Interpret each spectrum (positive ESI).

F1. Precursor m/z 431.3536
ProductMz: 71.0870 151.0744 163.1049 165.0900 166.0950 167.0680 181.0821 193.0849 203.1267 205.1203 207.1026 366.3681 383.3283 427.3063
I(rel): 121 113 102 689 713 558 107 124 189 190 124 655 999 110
Best ion formula, uncertain: C28H47O3+. A better scan would help confirm this. Retention 331 s.

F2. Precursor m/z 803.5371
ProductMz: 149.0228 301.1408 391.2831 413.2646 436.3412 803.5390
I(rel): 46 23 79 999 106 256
annotation: [C8H5O3+] - - [C24H38NaO4+] - [precursor]
Best ion formula, uncertain: C48H76NaO8+. Likely class: Benzene and substituted derivatives. Retention 199 s.

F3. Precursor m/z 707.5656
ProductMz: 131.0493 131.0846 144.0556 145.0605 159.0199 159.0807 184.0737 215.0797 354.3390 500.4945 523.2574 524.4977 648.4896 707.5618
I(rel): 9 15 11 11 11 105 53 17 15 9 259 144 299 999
Likely siloxane background ion. A better scan would help confirm this. Retention 320 s.

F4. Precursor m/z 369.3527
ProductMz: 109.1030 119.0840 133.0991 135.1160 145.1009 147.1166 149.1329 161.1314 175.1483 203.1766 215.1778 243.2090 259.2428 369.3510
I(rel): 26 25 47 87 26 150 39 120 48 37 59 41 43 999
annotation: - - - [C10H15+] [C11H13+] [C11H15+] [C11H17+] - [C13H19+] - - - [C19H31+] [precursor]
Composition C27H45+; not identified further. A better scan would help confirm this. Retention 366 s.

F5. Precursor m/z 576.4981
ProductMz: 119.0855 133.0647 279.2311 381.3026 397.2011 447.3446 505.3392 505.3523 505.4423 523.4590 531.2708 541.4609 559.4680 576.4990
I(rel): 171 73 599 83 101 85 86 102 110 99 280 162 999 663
Best ion formula, uncertain: C36H66NO4+. Retention 225 s.

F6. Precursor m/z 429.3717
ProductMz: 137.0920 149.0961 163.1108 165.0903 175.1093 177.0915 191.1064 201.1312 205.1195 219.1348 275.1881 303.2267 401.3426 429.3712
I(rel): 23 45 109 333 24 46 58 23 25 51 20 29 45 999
annotation: - [C10H13O+] - [C10H13O2+] - [C11H13O2+] [C12H15O2+] - - - - - [C27H45O2+ (loss of C2H4)] [precursor]
Best ion formula, uncertain: C29H49O2+. The call may need more than this one scan. Retention 430 s.
Possible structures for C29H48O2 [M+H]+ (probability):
  CCC(CCC(C)C1CCC2C3C(=O)C=C4CC(O)CCC4(C)C3CCC12C)C(C)C 0.19
  Stigmastane-3,6-dione, CCC(CCC(C)C1CCC2C3CC(=O)C4CC(=O)CCC4(C)C3CCC12C)C(C)C 0.03
  CCC(CCC(C)C1CCC2C3C(C=O)=C4CC(O)CCC4(C)C3CCC12C)C(C)C 0.03
  none of these 0.75

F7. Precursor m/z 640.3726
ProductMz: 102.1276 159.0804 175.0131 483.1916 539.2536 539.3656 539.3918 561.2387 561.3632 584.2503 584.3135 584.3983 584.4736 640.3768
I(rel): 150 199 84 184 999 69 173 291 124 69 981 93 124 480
Losses from the precursor: C4H8 to 584.3135. By mass alone: 102.1276 C6H16N+. Retention 179 s.

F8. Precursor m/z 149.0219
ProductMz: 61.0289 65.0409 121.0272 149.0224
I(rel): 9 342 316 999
Best ion formula, uncertain: C8H5O3+. A better scan would help confirm this. Retention 511 s.

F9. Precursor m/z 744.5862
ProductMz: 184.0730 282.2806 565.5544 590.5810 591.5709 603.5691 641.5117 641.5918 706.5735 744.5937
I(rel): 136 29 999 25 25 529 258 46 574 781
annotation: [C5H15NO4P+] - [C37H73O3+] - - [C40H75O3+] - - [C39H81NO7P+ (loss of C3H2)] [precursor]
Best ion formula, uncertain: C42H83NO7P+. Retention 466 s.

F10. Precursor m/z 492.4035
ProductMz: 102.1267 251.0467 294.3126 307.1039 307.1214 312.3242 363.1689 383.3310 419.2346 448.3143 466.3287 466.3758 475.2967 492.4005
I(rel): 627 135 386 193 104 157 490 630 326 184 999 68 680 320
Best ion formula, uncertain: C30H54NO4+. The call may need more than this one scan. Much of the strong signal is not assigned to this ion. Retention 177 s.

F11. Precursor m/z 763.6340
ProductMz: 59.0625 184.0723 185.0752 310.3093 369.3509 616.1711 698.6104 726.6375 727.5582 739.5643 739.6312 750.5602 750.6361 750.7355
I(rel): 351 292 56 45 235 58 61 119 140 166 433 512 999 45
Best ion formula, uncertain: C49H83N2O4+. This ion alone may not settle the call. Retention 518 s.

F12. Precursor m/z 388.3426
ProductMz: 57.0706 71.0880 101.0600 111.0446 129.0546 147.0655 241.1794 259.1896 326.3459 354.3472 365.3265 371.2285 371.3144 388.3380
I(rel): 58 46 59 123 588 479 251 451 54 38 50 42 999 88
annotation: [C4H9+ (*CCCC)] - [C5H9O2+] [C6H7O2+] [C6H9O3+] [C6H11O4+] - [C14H27O4+ (*OC(=O)CCCCC(=O)OCC(CC)CCCC)] - - - - [C22H43O4+ (loss of NH3)] [precursor]
[M+NH4]+ of C22H42O4, probably Di(2-ethylhexyl) adipate, CCCCC(CC)COC(=O)CCCCC(=O)OCC(CC)CCCC. Retention 254 s.
Possible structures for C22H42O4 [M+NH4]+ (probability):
  Di(2-ethylhexyl) adipate, CCCCC(CC)COC(=O)CCCCC(=O)OCC(CC)CCCC 0.84
  Dioctyl adipate, CCCCCCCCOC(=O)CCCCC(=O)OCCCCCCCC 0.07
  none of these 0.09

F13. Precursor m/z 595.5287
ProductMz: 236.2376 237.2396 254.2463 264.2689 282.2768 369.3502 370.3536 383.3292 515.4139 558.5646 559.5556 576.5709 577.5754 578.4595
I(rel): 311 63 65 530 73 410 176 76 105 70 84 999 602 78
Best ion formula, uncertain: C37H71O5+. This ion alone may not settle the call. Much of the strong signal is not assigned to this ion. Retention 483 s.

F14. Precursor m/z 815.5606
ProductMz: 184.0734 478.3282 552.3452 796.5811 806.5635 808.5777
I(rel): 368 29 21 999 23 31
Best ion formula, uncertain: C44H81NO10P+. The selected precursor is its M+1 isotope peak. Retention 391 s.

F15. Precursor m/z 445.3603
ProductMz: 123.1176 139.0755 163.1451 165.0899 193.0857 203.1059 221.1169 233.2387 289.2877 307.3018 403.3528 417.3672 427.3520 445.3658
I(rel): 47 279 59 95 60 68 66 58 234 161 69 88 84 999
Losses from the precursor: H2O to 427.3520, CO to 417.3672. By mass alone: 123.1176 C9H15+. Retention 410 s.

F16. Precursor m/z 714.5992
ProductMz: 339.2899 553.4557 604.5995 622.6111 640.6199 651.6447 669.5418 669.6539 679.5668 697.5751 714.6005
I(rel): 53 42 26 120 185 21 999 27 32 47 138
annotation: [C21H39O3+] - - - - - [C43H73O5+ (loss of C2H7N)] - - [C45H77O5+ (loss of NH3)] [precursor]
Best ion formula, uncertain: C45H80NO5+. Retention 495 s.

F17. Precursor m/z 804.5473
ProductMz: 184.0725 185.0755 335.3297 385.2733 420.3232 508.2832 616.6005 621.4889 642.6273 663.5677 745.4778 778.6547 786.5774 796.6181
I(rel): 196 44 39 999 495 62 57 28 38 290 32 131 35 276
annotation: - - - - - [C27H43NO6P+] - - - - - - - -
Likely the lipid PC 36:4 (C44H80NO8P, [M+Na]+). This ion alone may not settle the call. Retention 464 s.

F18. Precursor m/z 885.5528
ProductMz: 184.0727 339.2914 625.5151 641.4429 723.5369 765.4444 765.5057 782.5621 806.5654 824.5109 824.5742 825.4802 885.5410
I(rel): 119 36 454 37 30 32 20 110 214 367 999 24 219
Best ion formula, uncertain: C47H82O13P+. This ion alone may not settle the call. Much of the strong signal is not assigned to this ion. Retention 322 s.

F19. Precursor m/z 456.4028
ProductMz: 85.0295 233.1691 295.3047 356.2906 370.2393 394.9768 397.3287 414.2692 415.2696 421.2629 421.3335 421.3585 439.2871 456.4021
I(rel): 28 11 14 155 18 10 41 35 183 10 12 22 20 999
Best ion formula, uncertain: C27H54NO4+. Retention 197 s.

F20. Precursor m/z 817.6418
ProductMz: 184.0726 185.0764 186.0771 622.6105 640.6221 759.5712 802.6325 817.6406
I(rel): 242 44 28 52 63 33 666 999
Best ion formula, uncertain: C45H90N2O8P+. Retention 462 s.

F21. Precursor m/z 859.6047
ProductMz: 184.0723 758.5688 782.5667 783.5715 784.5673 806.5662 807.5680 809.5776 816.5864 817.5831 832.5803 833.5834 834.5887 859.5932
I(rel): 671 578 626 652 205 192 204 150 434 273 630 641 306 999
A weak lead: PC 42:8, C50H84NO8P, [M+H]+. The selected precursor is its M+1 isotope peak. Retention 373 s.

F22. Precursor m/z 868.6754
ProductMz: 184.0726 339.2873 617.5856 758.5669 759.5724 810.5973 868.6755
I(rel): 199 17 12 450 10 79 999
annotation: [C5H15NO4P+] - - [C42H81NO8P+] - [C46H85NO8P+ (loss of C4H10)] [precursor]
Best ion formula, uncertain: C50H95NO8P+. Retention 498 s.

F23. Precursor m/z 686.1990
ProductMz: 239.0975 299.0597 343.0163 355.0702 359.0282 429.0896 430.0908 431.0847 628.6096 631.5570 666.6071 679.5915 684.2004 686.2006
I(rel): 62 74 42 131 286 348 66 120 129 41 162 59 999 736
Likely siloxane background ion. Retention 489 s.

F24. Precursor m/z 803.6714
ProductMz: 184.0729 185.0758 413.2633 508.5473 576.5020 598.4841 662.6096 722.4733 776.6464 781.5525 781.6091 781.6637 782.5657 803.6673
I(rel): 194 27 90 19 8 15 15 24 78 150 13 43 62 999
Best ion formula, uncertain: C46H93NO7P+. The selected precursor is its M+1 isotope peak. Retention 507 s.

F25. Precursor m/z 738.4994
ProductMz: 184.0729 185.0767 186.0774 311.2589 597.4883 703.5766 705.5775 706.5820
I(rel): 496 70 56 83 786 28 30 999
annotation: [C5H15NO4P+] - - [C19H35O3+] [C39H65O4+] - - -
Best ion formula, uncertain: C41H73NO8P+. Retention 355 s.

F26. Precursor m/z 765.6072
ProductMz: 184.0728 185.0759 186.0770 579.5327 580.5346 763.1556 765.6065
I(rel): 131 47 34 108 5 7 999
annotation: [C5H15NO4P+] - - [C37H71O4+] - - [precursor]
A weak lead: PC 33:0, C41H82NO8P, [M+NH4]+. Retention 439 s.

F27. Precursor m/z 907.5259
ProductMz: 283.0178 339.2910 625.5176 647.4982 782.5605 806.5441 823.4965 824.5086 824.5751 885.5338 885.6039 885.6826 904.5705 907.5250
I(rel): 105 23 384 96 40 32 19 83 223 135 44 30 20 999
annotation: [C6H13NaO9P+] [C21H39O3+] - - - - - - - - - - - [precursor]
C47H81NaO13P+; most likely C47H81O13P as [M+Na]+. No structure assigned. Retention 322 s.

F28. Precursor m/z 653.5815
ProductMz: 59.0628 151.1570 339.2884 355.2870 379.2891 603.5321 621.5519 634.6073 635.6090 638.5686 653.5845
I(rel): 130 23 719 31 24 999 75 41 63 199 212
C39H77N2O5+; most likely C39H73NO5 as [M+NH4]+. No structure assigned. Retention 484 s.

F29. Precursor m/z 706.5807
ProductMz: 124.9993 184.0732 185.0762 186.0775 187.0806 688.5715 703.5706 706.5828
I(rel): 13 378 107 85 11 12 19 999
Ranked ion formulas (unconfirmed): C38H81N3O6P+ (82% of fragment height). Retention 355 s.

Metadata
Sample origin: Mus musculus
Time: 10 months
Treatment: maternal control diet, no BPA
Material: plasma
Project: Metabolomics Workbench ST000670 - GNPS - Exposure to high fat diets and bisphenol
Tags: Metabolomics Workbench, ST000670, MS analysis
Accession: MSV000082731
